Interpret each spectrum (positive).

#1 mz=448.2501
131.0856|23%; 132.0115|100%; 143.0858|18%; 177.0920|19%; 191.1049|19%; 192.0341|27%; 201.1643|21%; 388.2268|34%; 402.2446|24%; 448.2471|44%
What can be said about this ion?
Tentative composition C25H38NO4S+. A better scan would help confirm this. Confidence 0.79. Observed at 489 s.
Peak assignments: 131.0856 C10H11+ | 132.0115 C4H6NO2S+ | 143.0858 C11H11+ | 177.0920 C11H13O2+ | 201.1643 C15H21+ | 402.2446 C24H36NO2S+ loss of CH2O2 | 448.2471 precursor

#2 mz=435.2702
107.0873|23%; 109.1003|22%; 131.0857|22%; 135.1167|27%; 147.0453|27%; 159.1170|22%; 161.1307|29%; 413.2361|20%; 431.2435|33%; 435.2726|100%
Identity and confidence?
Tentative composition C23H40NaO6+. A better scan would help confirm this. Confidence 0.65. Observed at 490 s.
Peak assignments: 109.1003 C8H13+ | 131.0857 C10H11+ | 135.1167 C10H15+ | 159.1170 C12H15+ | 435.2726 precursor

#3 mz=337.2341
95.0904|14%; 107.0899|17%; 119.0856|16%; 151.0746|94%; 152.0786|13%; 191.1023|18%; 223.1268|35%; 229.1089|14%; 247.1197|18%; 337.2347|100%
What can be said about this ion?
Small ions: 119.0856 C9H11+. No formula scored well. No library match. Observed at 491 s.

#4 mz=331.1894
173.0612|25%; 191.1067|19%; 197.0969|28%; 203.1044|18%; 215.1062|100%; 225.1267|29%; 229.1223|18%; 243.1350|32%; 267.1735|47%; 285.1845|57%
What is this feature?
Tentatively CC(C)c1cc(O)c2c(c1O)C1CC3C(C)(C)CCCC23C(=O)O1 or a related isomer (C20H26O4, [M+H]+). Class: Prenol lipids. Confidence 0.51. Observed at 491 s.
Peak assignments: 191.1067 C12H15O2+ | 197.0969 C14H13O+ | 215.1062 C14H15O2+ | 225.1267 C16H17O+ | 229.1223 C15H17O2+ | 267.1735 C19H23O+ loss of CH2O2 + H2O | 285.1845 C19H25O2+ loss of CH2O2
Structure candidates for C20H26O4 [M+H]+, most likely first: Carnosol, CC(C)c1cc2c(c(O)c1O)C13CCCC(C)(C)C1CC2OC3=O, p=0.30 | CC(C)c1cc2c(c(O)c1O)C1C3CCC(C)(C)C1CC2OC3=O, p=0.05 | CC(C)c1cc(O)c2c(c1O)C1CC3C(C)(C)CCCC23C(=O)O1, p=0.04 | CC(C)C1=CC(=O)C2=C(CCC3C(C)(C)CCCC23C(=O)O)C1=O, p=0.03 | not listed, p=0.58

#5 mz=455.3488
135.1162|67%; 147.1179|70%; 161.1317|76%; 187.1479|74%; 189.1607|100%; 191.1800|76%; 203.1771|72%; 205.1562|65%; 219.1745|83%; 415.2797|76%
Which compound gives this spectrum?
Tentative composition C30H47O3+. Observed at 498 s.

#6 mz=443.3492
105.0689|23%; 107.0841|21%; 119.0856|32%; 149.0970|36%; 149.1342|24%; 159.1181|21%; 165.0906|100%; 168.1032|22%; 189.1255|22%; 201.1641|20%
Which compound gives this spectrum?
Tentative composition C29H47O3+. Observed at 499 s.

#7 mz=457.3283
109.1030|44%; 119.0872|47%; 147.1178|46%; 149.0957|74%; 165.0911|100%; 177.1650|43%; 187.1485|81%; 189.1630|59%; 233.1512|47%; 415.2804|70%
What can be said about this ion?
Tentative composition C29H45O4+. Observed at 501 s.

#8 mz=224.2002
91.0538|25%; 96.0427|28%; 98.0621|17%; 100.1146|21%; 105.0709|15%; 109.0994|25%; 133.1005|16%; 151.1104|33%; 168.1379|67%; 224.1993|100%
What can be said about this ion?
Ion C14H26NO+, likely [M+H]+ of C14H25NO; structure open. Observed at 504 s.

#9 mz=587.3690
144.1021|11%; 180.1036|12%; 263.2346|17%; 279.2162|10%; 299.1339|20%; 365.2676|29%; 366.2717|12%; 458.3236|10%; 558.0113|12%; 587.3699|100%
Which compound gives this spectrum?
Small ions: 144.1021 C7H14NO2+. No formula scored well. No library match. Observed at 504 s.

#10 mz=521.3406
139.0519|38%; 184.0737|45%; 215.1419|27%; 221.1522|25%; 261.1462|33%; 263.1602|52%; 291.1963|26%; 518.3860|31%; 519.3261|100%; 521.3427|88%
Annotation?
Tentative composition C26H51NO7P+. What was isolated is the M+1 isotope of that ion. Observed at 504 s.

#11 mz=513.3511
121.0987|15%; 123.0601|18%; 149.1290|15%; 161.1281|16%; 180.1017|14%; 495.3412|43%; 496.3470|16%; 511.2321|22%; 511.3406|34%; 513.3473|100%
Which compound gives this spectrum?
Precursor loses H2O to 495.3412. No formula scored well. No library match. Observed at 506 s.

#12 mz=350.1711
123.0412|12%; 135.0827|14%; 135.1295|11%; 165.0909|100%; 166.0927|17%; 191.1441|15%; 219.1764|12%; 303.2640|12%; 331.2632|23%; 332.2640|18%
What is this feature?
[M+Na]+ of C20H25NO3; best candidate, uncertain: Retrofractamide A, CC(C)CNC(=O)C=CC=CCCC=Cc1ccc2c(c1)OCO2. Class: Benzodioxoles. This ion alone may not settle the call. Confidence 0.60. Observed at 511 s.
Peak assignments: 123.0412 C5H8NaO2+ | 165.0909 C10H13O2+ | 191.1441 C13H19O+

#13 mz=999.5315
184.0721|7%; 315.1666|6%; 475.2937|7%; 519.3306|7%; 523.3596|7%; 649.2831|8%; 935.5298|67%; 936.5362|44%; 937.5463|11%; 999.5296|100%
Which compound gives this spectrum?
Tentative composition C51H76N8NaO9S+. Confidence 0.58. Observed at 512 s.

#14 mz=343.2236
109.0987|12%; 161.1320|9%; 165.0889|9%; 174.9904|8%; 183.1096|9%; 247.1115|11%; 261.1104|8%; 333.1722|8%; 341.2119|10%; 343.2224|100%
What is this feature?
Tentative composition C20H32NaO3+. Observed at 512 s.

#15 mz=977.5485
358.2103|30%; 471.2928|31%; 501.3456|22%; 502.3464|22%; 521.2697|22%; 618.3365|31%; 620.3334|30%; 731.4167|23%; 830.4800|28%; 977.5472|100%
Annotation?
Ion C51H77N8O9S+, likely [M+H]+ of C51H76N8O9S; structure open. Class: Carboxylic acids and derivatives. Confidence 0.75. Observed at 512 s.
Structure candidates for C51H76N8O9S [M+H]+, most likely first: CCC(C)C1N=C(O)C(Cc2ccccc2)N=C(O)C(CC(C)C)N=C(O)C2CCCN2C(=O)C(Cc2ccccc2)N=C(O)C(C(C)C)N=C(O)C(CC(C)C)N=C(O)C(CC[S+](C)[O-])N=C1O, p=0.43 | Cyclolinopeptide E, CCC(C)C1NC(=O)C(Cc2ccccc2)NC(=O)C(C(C)CC)NC(=O)C2CCCN2C(=O)C(Cc2ccccc2)NC(=O)C(C(C)C)NC(=O)C(C(C)CC)NC(=O)C(CC[S+](C)[O-])NC1=O, p=0.14 | not listed, p=0.43

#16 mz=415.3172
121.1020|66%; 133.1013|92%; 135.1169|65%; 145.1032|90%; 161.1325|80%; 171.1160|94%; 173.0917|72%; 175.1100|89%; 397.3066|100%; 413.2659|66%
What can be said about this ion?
Ion formula C27H43O3+; adduct and structure open. A better scan would help confirm this. Observed at 514 s.

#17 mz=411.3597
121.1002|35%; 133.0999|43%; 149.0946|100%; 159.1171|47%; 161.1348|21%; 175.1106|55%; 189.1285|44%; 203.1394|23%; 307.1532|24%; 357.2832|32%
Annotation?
Tentative composition C29H47O+. Some main peaks are unassigned, so the spectrum may be mixed. Observed at 516 s.

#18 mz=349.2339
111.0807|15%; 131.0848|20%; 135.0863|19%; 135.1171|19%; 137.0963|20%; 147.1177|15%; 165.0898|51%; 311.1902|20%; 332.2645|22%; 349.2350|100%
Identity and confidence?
Tentative composition C19H34NaO4+. This ion alone may not settle the call. Observed at 516 s.

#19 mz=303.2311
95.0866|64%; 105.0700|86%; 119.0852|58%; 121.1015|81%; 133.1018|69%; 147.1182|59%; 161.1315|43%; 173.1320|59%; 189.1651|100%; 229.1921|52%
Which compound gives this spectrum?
Ion formula C20H31O2+; adduct and structure open. Confidence 1.00. Observed at 521 s.
Peak assignments: 105.0700 C8H9+ | 119.0852 C9H11+ | 121.1015 C9H13+ | 133.1018 C10H13+ | 161.1315 C12H17+ | 173.1320 C13H17+

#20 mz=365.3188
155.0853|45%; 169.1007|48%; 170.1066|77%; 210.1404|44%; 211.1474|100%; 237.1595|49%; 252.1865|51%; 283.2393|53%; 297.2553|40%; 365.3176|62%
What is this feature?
Small ions: 169.1007 C13H13+, 155.0853 C12H11+. No formula scored well. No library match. Observed at 524 s.

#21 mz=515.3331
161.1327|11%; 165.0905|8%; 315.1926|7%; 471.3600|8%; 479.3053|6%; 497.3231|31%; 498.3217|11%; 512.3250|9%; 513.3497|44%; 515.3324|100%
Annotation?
Tentative composition C29H48NaO6+. Observed at 524 s.

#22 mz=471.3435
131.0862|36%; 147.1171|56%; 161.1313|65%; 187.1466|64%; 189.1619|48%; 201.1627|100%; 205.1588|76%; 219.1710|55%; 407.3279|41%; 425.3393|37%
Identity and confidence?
Ion formula C30H47O4+; adduct and structure open. Observed at 525 s.

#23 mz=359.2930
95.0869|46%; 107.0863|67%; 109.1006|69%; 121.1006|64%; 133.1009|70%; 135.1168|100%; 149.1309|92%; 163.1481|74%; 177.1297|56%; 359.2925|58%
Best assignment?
Tentatively Lithocholic acid, CC(CCC(=O)O)C1CCC2C3CCC4CC(O)CCC4(C)C3CCC12C or a related isomer (C24H40O3, [M+H-H2O]+). Class: Steroids and steroid derivatives. Confidence 0.53. Observed at 536 s.
Peak assignments: 107.0863 C8H11+ | 109.1006 C8H13+ | 121.1006 C9H13+ | 133.1009 C10H13+ | 135.1168 C10H15+ | 163.1481 C12H19+ | 359.2925 precursor
Structure candidates for C24H40O3 [M+H-H2O]+, most likely first: Lithocholic acid, CC(CCC(=O)O)C1CCC2C3CCC4CC(O)CCC4(C)C3CCC12C, p=0.47 | CC(CCC(=O)O)C1CCC2C3CCC4CCCC(O)C4(C)C3CCC12C, p=0.04 | CC(CCC1CCC2C3CCC4CC(O)CCC4(C)C3CCC12C)C(=O)O, p=0.03 | not listed, p=0.46

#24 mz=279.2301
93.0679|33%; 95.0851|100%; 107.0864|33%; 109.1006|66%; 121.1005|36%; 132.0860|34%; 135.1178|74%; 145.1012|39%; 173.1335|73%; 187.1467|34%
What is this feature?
Tentative composition C18H31O2+. Some main peaks are unassigned, so the spectrum may be mixed. Observed at 537 s.

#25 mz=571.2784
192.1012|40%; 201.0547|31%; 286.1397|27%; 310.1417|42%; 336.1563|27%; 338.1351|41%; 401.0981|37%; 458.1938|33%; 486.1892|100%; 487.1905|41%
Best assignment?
Tentatively O=C(C1C=CC(c2ccc3c(c2)OCO3)C(C=Cc2ccc3c(c2)OCO3)C1C(=O)N1CCCCC1)N1CCCCC1 or a related isomer (C34H38N2O6, [M+H]+). Class: Benzodioxoles. A better scan would help confirm this. Confidence 0.51. Observed at 538 s.
Peak assignments: 192.1012 C11H14NO2+ | 201.0547 C12H9O3+ | 286.1397 C14H22O6+• | 310.1417 C16H22O6+• | 336.1563 C18H24O6+• | 458.1938 C28H28NO5+ | 486.1892 C29H28NO6+ loss of C5H11N
Structure candidates for C34H38N2O6 [M+H]+, most likely first: O=C(C1C=CC(c2ccc3c(c2)OCO3)C(C=Cc2ccc3c(c2)OCO3)C1C(=O)N1CCCCC1)N1CCCCC1, p=0.26 | O=C(C1C=CC(c2ccc3c(c2)OCO3)C(C(=O)N2CCCCC2)C1C=Cc1ccc2c(c1)OCO2)N1CCCCC1, p=0.12 | Pipercyclobutanamide A(rel), O=C(C=CC1C(C=Cc2ccc3c(c2)OCO3)C(C(=O)N2CCCCC2)C1c1ccc2c(c1)OCO2)N1CCCCC1, p=0.05 | O=C(C=CC1C(c2ccc3c(c2)OCO3)C=CC(C(=O)N2CCCCC2)C1c1ccc2c(c1)OCO2)N1CCCCC1, p=0.04 | O=C(C1C(C=Cc2ccc3c(c2)OCO3)C(C=Cc2ccc3c(c2)OCO3)C1C(=O)N1CCCCC1)N1CCCCC1, p=0.03 | not listed, p=0.50

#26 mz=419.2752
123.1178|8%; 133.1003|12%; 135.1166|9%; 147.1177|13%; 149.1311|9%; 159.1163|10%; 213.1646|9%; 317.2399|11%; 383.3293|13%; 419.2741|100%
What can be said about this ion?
Ion C23H40NaO5+, likely [M+Na]+ of C23H40O5; structure open. A better scan would help confirm this. Confidence 0.72. Observed at 539 s.
Peak assignments: 123.1178 C9H15+ | 133.1003 C10H13+ | 135.1166 C10H15+ | 147.1177 C11H15+ | 159.1163 C12H15+ | 213.1646 C16H21+ | 419.2741 precursor

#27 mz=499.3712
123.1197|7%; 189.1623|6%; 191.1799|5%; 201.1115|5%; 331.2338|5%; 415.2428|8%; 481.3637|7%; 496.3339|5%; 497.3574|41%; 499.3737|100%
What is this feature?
Precursor loses H2O to 481.3637. Ranked ion formulas (unconfirmed): C27H51N2O6+, score 0.30. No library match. Observed at 541 s.

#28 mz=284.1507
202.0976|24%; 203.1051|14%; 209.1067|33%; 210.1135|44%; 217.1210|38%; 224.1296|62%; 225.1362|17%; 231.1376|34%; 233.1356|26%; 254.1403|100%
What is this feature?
Precursor loses CH2O to 254.1403, C2H4O2 to 224.1296. No formula scored well. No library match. Observed at 543 s.

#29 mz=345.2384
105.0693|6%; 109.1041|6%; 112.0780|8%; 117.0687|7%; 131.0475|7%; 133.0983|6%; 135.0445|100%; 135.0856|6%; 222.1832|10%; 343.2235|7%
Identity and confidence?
Tentative composition C20H34NaO3+. Confidence 0.64. Observed at 546 s.
Peak assignments: 105.0693 C8H9+ | 131.0475 C7H8NaO+ | 135.0445 C8H7O2+

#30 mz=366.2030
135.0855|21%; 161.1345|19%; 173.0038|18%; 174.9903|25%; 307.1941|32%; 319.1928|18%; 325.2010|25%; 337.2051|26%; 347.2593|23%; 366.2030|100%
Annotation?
Ion formula C21H29NNaO3+; adduct and structure open. This ion alone may not settle the call. Observed at 549 s.

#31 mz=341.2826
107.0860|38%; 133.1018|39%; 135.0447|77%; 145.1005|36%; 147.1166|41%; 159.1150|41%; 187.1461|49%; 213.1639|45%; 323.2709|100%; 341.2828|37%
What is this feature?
Ion formula C24H37O+; adduct and structure open. Observed at 555 s.

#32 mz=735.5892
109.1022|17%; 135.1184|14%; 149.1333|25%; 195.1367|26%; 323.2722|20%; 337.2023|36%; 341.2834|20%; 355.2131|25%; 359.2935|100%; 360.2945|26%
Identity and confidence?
Tentatively CC(CCC(=O)OC1CCC2(C)C(CCC3C2CCC2(C)C(C(C)CCC(=O)O)CCC32)C1)C1CCC2C3CCC4CC(O)CCC4(C)C3CCC12C or a related isomer (C48H78O5, [M+H]+). Confidence 0.51. Observed at 555 s.
Peak assignments: 149.1333 C11H17+ | 195.1367 C12H19O2+ | 323.2722 C24H35+ | 337.2023 C19H29O5+ | 341.2834 C24H37O+ | 359.2935 C24H39O2+
Structure candidates for C48H78O5 [M+H]+, most likely first: CC(CCC(=O)OC1CCC2(C)C(CCC3C2CCC2(C)C(C(C)CCC(=O)O)CCC32)C1)C1CCC2C3CCC4CC(O)CCC4(C)C3CCC12C, p=0.24 | CC(CCC(=O)OC(=O)CCC(C)C1CCC2C3CCC4CC(O)CCC4(C)C3CCC12C)C1CCC2C3CCC4CC(O)CCC4(C)C3CCC12C, p=0.04 | not listed, p=0.72

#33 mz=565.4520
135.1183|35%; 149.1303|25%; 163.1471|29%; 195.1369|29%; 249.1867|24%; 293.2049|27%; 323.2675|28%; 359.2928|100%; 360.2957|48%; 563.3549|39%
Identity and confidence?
No formula scored well. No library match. Observed at 556 s.

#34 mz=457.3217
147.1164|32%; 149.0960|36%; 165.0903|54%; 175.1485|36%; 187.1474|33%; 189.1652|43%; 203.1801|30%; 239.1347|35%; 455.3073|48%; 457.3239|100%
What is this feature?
Small ions: 147.1164 C11H15+. No formula scored well. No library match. Observed at 557 s.

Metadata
Organism or sample type: Homo sapiens
Mass spectrometer: maXis
Method: aqueous extract, maXis
Material: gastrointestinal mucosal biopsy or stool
Project: Human dataset
